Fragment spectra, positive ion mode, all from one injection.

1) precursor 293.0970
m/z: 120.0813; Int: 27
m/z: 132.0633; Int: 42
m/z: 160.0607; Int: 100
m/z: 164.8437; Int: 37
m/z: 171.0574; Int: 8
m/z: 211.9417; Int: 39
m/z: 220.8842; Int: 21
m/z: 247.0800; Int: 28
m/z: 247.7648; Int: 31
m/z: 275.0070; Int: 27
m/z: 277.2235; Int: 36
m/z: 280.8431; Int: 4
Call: EDTA, O=C(O)CN(CCN(CC(=O)O)CC(=O)O)CC(=O)O; C10H16N2O8, [M+H]+. No standard was run. Eluted at 0.9 min.

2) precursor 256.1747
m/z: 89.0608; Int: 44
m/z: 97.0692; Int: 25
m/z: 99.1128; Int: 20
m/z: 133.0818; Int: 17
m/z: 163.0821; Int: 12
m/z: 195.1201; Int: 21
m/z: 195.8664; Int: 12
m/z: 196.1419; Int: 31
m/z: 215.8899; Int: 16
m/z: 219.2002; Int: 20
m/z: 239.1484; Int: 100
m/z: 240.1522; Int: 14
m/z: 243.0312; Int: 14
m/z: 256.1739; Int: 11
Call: Ion formula C10H26NO6+; adduct and structure open. This scan alone may not settle the call. Some main peaks are unassigned, so the spectrum may be mixed. Eluted at 1.9 min.

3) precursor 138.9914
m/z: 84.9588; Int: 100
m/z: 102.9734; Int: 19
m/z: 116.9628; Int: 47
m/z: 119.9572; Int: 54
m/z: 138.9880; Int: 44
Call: Likely calcium adduct ion: CaCH7O5+. This scan alone may not settle the call. Confidence 0.84. Eluted at 1.6 min.

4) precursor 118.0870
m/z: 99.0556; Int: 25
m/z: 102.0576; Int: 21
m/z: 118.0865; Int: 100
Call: Ion formula probably C5H12NO2+. This scan alone may not settle the call. Eluted at 0.9 min.

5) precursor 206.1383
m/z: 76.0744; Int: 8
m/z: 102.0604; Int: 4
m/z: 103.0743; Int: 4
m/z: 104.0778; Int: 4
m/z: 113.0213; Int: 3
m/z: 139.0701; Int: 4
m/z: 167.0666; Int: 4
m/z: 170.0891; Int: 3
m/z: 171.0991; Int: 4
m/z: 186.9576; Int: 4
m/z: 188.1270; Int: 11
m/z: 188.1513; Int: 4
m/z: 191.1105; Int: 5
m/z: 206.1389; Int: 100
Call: Likely formula C9H19NO4 ([M+H]+, ion C9H20NO4+). Eluted at 0.8 min.

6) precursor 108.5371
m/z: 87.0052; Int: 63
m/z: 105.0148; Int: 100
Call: Likely inorganic or metal-containing ion. This scan alone may not settle the call. Confidence 0.78. Eluted at 1.4 min.

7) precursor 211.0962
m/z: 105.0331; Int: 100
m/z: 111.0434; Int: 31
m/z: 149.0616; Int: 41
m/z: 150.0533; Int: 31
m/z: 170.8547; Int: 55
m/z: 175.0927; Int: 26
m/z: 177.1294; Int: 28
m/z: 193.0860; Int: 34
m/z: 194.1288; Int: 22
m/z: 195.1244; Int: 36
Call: Ion formula probably C11H15O4+. Eluted at 1.1 min.

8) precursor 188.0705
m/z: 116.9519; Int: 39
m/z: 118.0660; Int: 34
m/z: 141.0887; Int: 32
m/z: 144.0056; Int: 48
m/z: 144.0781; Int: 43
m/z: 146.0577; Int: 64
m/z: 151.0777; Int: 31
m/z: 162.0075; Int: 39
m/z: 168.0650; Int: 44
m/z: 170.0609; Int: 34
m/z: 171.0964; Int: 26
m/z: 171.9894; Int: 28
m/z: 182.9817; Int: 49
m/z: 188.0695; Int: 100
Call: Ion formula probably C11H10NO2+. Some main peaks are unassigned, so the spectrum may be mixed. Eluted at 1.1 min.

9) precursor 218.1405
m/z: 85.0655; Int: 16 = C5H9O+ loss of C5H11NO3
m/z: 88.0766; Int: 28
m/z: 95.0508; Int: 22
m/z: 99.0793; Int: 24 = C6H11O+ loss of C4H9NO3
m/z: 101.0599; Int: 27 = C5H9O2+ loss of C5H11NO2
m/z: 123.0776; Int: 26
m/z: 144.0787; Int: 46
m/z: 144.9663; Int: 16
m/z: 162.0076; Int: 24
m/z: 165.0907; Int: 24 = C10H13O2+ loss of 2 H2O + NH3
m/z: 183.1014; Int: 100 = C10H15O3+ loss of H2O + NH3
m/z: 184.1021; Int: 20
m/z: 201.1137; Int: 25 = C10H17O4+ loss of NH3
m/z: 216.2349; Int: 24
Call: Ion formula probably C10H20NO4+. This scan alone may not settle the call. Confidence 0.87. Eluted at 2.0 min.

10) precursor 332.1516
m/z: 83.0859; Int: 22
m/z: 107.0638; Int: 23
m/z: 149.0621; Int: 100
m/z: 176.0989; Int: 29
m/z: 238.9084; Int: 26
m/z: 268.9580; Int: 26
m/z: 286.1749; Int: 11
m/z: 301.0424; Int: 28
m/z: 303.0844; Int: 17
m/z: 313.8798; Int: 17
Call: Ion formula probably C18H22NO5+. This scan alone may not settle the call. Some main peaks are unassigned, so the spectrum may be mixed. Eluted at 1.5 min.

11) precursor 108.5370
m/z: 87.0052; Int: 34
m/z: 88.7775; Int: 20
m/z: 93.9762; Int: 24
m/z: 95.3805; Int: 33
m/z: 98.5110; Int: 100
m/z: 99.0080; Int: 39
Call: Likely inorganic or metal-containing ion. This scan alone may not settle the call. Confidence 0.75. Eluted at 1.5 min.

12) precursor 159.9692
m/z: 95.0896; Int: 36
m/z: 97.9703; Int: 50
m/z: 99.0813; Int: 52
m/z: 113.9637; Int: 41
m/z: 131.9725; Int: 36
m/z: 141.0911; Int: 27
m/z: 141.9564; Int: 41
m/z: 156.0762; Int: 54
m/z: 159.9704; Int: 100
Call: Ion formula probably C4H2NO4S+. This scan alone may not settle the call. Eluted at 1.6 min.

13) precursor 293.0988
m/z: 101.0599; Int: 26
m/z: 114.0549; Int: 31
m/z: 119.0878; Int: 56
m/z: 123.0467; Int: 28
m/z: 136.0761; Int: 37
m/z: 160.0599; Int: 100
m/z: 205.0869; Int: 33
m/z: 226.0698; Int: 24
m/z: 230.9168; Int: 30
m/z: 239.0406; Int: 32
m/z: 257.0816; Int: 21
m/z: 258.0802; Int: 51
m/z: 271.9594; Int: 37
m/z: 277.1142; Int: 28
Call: [M+H]+ of C10H16N2O8; best candidate, uncertain: EDTA, O=C(O)CN(CCN(CC(=O)O)CC(=O)O)CC(=O)O. Eluted at 1.9 min.

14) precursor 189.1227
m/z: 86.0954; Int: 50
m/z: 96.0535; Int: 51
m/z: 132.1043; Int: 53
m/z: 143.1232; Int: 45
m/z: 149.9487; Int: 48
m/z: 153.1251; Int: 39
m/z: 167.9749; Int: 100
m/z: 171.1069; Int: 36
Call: Likely formula C8H16N2O3 ([M+H]+, ion C8H17N2O3+). Some main peaks are unassigned, so the spectrum may be mixed. Eluted at 0.8 min.

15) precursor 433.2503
m/z: 110.0694; Int: 20
m/z: 181.8326; Int: 16
m/z: 225.1086; Int: 17
m/z: 226.0461; Int: 13
m/z: 228.1206; Int: 100 = C9H19NNaO4+
m/z: 242.9725; Int: 14
m/z: 286.0845; Int: 15
m/z: 288.0448; Int: 15
m/z: 292.0567; Int: 12
m/z: 313.2466; Int: 12
m/z: 325.0366; Int: 17
m/z: 332.9548; Int: 15
m/z: 333.9676; Int: 12
m/z: 372.0820; Int: 20
Call: [2M+Na]+ of C9H19NO4; best candidate, uncertain: Dexpanthenol, CC(C)(CO)C(O)C(=O)NCCCO. Another ion of the same compound would help confirm this. Confidence 0.50. Eluted at 0.9 min.

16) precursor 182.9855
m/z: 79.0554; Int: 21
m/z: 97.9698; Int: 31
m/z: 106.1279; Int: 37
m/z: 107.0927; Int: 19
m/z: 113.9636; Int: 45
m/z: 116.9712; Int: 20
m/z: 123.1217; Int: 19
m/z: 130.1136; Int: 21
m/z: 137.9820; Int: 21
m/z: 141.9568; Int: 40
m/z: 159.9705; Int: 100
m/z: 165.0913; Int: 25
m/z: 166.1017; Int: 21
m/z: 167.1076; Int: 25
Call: Likely inorganic or metal-containing ion. This scan alone may not settle the call. Confidence 0.78. Eluted at 1.3 min.

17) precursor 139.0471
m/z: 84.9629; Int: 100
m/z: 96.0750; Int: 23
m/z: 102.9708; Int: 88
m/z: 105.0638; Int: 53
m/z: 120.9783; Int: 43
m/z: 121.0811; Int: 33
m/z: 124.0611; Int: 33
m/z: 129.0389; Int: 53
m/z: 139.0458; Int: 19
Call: Likely inorganic or metal-containing ion. This scan alone may not settle the call. Confidence 0.62. Eluted at 1.1 min.

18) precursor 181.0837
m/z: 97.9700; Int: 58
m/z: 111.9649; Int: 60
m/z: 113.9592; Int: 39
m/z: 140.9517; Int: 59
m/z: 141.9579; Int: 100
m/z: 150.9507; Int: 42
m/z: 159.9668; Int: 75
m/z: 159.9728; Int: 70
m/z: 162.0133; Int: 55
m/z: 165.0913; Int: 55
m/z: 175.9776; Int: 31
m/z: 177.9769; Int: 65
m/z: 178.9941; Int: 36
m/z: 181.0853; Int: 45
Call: Likely inorganic or metal-containing ion. This scan alone may not settle the call. Confidence 0.78. Eluted at 1.9 min.

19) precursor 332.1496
m/z: 86.0953; Int: 20 = C5H12N+
m/z: 141.0887; Int: 6
m/z: 149.0588; Int: 100 = C9H9O2+ loss of C9H13NO3
m/z: 226.8926; Int: 19
m/z: 227.0453; Int: 15
m/z: 276.2049; Int: 25
m/z: 299.1142; Int: 17
m/z: 304.1792; Int: 18
m/z: 305.2132; Int: 19
m/z: 315.1104; Int: 17
m/z: 320.9670; Int: 6
m/z: 325.9187; Int: 5
Call: Ion formula probably C18H22NO5+. Confidence 0.68. Eluted at 1.1 min.

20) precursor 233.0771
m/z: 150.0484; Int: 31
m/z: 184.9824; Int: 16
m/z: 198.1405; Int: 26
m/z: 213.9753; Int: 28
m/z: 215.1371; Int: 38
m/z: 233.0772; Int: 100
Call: Ion formula probably C11H14NaO4+. Another ion of the same compound would help confirm this. Some main peaks are unassigned, so the spectrum may be mixed. Eluted at 1.7 min.

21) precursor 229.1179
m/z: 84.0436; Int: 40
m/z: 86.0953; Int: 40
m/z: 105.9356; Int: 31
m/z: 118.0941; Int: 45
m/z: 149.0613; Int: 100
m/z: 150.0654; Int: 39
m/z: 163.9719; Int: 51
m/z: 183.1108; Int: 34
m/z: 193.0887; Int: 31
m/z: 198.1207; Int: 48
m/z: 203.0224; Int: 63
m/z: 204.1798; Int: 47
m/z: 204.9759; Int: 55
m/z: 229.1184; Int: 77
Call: Ion formula C10H17N2O4+; adduct and structure open. This scan alone may not settle the call. Some main peaks are unassigned, so the spectrum may be mixed. Eluted at 1.2 min.

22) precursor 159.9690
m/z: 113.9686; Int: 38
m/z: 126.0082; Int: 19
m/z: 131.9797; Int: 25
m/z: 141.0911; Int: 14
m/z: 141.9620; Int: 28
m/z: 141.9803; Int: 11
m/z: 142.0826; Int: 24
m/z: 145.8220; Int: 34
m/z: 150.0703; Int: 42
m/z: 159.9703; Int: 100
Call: Ion formula probably C4H2NO4S+. This scan alone may not settle the call. Eluted at 1.1 min.

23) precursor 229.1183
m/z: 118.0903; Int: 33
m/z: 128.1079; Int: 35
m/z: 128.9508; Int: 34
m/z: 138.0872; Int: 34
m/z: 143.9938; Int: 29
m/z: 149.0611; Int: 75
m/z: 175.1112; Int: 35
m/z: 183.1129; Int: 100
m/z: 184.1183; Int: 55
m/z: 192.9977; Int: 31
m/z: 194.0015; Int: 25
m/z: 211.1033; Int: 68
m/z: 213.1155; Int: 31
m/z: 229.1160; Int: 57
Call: Ion formula probably C10H17N2O4+. Eluted at 1.6 min.

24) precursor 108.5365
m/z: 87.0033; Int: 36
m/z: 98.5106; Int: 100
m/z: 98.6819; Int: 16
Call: Likely inorganic or metal-containing ion. This scan alone may not settle the call. Confidence 0.78. Eluted at 1.3 min.

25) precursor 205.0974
m/z: 76.0769; Int: 10
m/z: 118.0920; Int: 8
m/z: 146.0595; Int: 38 = C9H8NO+ loss of C2H5NO
m/z: 155.9719; Int: 9
m/z: 170.0598; Int: 23 = C11H8NO+ loss of H2O + NH3
m/z: 171.1328; Int: 9
m/z: 182.9441; Int: 8
m/z: 184.1965; Int: 10
m/z: 186.9044; Int: 10
m/z: 187.0974; Int: 12
m/z: 188.0719; Int: 100 = C11H10NO2+ loss of NH3
m/z: 189.0750; Int: 26
m/z: 189.1068; Int: 11
m/z: 205.0982; Int: 44 = C11H13N2O2+ (precursor)
Call: Likely formula C11H12N2O2 ([M+H]+, ion C11H13N2O2+). Confidence 0.90. Eluted at 1.1 min.
Candidates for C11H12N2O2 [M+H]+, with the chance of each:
Tryptophan, NC(Cc1c[nH]c2ccccc12)C(=O)O: 0.24
2-(1H-indol-3-ylmethylamino)acetic acid, O=C(O)CNCc1c[nH]c2ccccc12: 0.03
not listed: 0.73

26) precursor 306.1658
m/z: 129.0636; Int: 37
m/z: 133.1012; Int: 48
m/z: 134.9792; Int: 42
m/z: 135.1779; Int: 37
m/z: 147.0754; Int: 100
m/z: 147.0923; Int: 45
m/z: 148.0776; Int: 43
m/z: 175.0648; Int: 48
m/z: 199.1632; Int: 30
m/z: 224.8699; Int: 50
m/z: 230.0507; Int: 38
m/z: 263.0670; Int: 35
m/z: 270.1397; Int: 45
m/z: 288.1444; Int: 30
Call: Ion formula C12H24N3O6+; adduct and structure open. This scan alone may not settle the call. Some main peaks are unassigned, so the spectrum may be mixed. Eluted at 1.0 min.

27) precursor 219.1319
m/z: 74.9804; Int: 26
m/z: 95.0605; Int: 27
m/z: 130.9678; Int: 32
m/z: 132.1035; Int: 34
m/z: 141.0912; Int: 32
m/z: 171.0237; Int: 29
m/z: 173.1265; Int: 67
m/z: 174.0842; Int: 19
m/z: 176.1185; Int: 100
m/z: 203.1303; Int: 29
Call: Ion formula C9H19N2O4+; adduct and structure open. This scan alone may not settle the call. Some main peaks are unassigned, so the spectrum may be mixed. Eluted at 0.8 min.

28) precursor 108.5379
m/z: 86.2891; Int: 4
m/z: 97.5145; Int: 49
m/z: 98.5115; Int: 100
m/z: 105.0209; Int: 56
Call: Likely inorganic or metal-containing ion. This scan alone may not settle the call. Confidence 0.72. Eluted at 1.3 min.

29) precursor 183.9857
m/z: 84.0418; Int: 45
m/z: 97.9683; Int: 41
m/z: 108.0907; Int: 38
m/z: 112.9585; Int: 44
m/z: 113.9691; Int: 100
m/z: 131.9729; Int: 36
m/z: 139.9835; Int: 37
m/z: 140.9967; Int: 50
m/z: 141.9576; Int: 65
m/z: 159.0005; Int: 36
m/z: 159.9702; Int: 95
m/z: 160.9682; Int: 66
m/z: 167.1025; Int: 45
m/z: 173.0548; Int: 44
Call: Likely inorganic or metal-containing ion. This scan alone may not settle the call. Confidence 0.74. Eluted at 1.1 min.

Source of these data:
Organism: Homo sapiens
MS platform: maXis
Time: week 6.5
Treatment: common beauty products applied
Material: skin swab, Face
Clinical group: healthy
Method: C18 positive ESI, maXis Q-TOF
Study: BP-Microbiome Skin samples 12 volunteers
